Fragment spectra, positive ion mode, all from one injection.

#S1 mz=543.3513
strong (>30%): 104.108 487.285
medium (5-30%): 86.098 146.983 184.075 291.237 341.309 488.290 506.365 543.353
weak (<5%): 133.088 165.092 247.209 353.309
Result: Losses from the precursor: C4H8 to 487.285. Fragments with one fitting formula: 104.108 C5H14NO+, 86.098 C5H12N+. Formula: undetermined. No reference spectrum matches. Retention time: 7.7 min.

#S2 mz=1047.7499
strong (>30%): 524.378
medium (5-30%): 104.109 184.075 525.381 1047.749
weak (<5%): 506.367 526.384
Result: Composition C52H109N2O14P2+; not identified further. Some main peaks are unassigned, so the spectrum may be mixed. Retention time: 7.7 min.

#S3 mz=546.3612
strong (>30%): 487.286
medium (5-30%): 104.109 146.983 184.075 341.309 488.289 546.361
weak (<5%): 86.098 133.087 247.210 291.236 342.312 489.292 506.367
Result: Tentatively the lipid LPC 18:0 (C26H54NO7P, [M+Na]+). Retention time: 7.6 min.

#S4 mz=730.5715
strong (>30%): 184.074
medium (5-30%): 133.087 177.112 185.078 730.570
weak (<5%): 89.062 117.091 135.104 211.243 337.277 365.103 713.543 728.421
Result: Best ion formula, uncertain: C41H81NO7P+. This scan alone may not settle the call. Confidence 0.83. Retention time: 8.9 min.

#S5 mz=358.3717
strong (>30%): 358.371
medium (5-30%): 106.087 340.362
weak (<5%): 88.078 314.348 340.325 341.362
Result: Losses from the precursor: H2O to 340.362. Fragments with one fitting formula: 106.087 C4H12NO2+. Formula: undetermined. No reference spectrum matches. Retention time: 7.8 min.

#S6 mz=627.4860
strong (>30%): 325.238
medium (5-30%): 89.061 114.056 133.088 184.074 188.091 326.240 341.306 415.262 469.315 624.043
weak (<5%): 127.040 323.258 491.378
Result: Fragments with one fitting formula: 114.056 C5H8NO2+, 89.061 C4H9O2+. Formula: undetermined. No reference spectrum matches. Retention time: 7.7 min.

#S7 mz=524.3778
strong (>30%): 184.075
medium (5-30%): 104.108 [C5H14NO+] 125.001 [C2H6O4P+] 185.078 524.377 [C26H55NO7P+ precursor]
weak (<5%): 86.098 258.112 341.309 353.309 506.367
Result: Composition C26H55NO7P+; not identified further. Class: Glycerophospholipids. This scan alone may not settle the call. Confidence 0.92. Retention time: 7.7 min.

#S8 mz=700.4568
strong (>30%): 146.981 [C2H5NaO4P+] 517.391 518.394 641.385 [C32H59NaO9P+ loss of C3H9N] 700.457 [C35H68NNaO9P+ precursor]
medium (5-30%): 184.074 357.103 495.410 519.395 642.389 643.391
Result: C35H68NNaO9P+; most likely C35H68NO9P as [M+Na]+. No structure assigned. Class: Glycerophospholipids. Confidence 0.97. Retention time: 8.7 min.

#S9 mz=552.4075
strong (>30%): 184.074 552.407 [C28H59NO7P+ precursor]
medium (5-30%): 104.108 [C5H14NO+] 258.110 369.340 534.399
weak (<5%): 125.001 185.076 298.355
Result: C28H59NO7P+; most likely C28H58NO7P as [M+H]+. No structure assigned. Class: Glycerophospholipids. Confidence 0.96. Retention time: 8.3 min.

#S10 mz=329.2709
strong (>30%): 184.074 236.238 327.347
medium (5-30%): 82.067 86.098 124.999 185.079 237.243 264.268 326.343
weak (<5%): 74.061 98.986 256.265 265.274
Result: Fragments with one fitting formula: 86.098 C5H12N+, 82.067 C5H8N+. Formula: undetermined. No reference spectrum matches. Retention time: 9.8 min.

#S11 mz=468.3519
strong (>30%): 89.061 133.086 283.178
medium (5-30%): 107.069 [C4H11O3+] 134.089 155.007 177.112 195.124 239.149 284.183
weak (<5%): 98.983 [H4O4P+] 305.166 425.310 465.323
Result: Best ion formula, uncertain: C23H51NO6P+. This scan alone may not settle the call. Confidence 0.69. Retention time: 7.8 min.

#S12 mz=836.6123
strong (>30%): 494.495 [C32H64NO2+] 495.499 512.506 [C32H66NO3+]
medium (5-30%): 184.074 238.253 [C16H32N+] 256.263 [C16H34NO+] 274.275 [C16H36NO2+] 476.484 [C32H62NO+] 496.502 513.508 514.512
weak (<5%): 257.267
Result: Tentatively the lipid Hex2Cer 32:0;O2 (C44H85NO13, [M+H]+). This scan alone may not settle the call. Confidence 0.67. Retention time: 9.7 min.

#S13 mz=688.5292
strong (>30%): 89.062 [C4H9O2+] 133.086 [C6H13O3+] 177.113 [C8H17O4+] 503.310 [C22H47O12+]
medium (5-30%): 134.090 184.074 221.141 265.170 303.188 387.210 504.311 688.527 [C34H74NO12+ precursor]
weak (<5%): 131.071 [C6H11O3+] 459.285 [C20H43O11+]
Result: C34H74NO12+; most likely C34H70O12 as [M+NH4]+. No structure assigned. Class: Organooxygen compounds. Confidence 0.74. Retention time: 7.7 min.

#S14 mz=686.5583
strong (>30%): 250.253 [C17H32N+]
medium (5-30%): 238.253 [C16H32N+] 251.256 264.269 [C18H34N+] 268.263 [C17H34NO+] 488.485 [C33H62NO+] 506.495 [C33H64NO2+] 507.498 668.547 [C39H74NO7+ loss of H2O]
weak (<5%): 184.073 269.267 489.487 490.496 669.551
Result: Tentatively the lipid HexCer 33:1;O2 (C39H75NO8, [M+H]+). Confidence 0.56. Retention time: 10.2 min.

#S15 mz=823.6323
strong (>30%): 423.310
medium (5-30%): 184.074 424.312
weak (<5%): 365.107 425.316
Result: Best ion formula, uncertain: C46H88NaO10+. Confidence 0.81. Retention time: 9.6 min.

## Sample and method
Source given for the study: food metagenome
Mass spectrometer: maXis
Preparation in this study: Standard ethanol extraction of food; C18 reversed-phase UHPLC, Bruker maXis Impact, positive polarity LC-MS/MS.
Sample: extract: ethanol; material: Cucumber_cooked_fat_added_in_cooking; method: C18 RP-UHPLC, maXis Impact, positive LC-MS/MS
Data set: GFOP - Food - Plate13 complex
Repository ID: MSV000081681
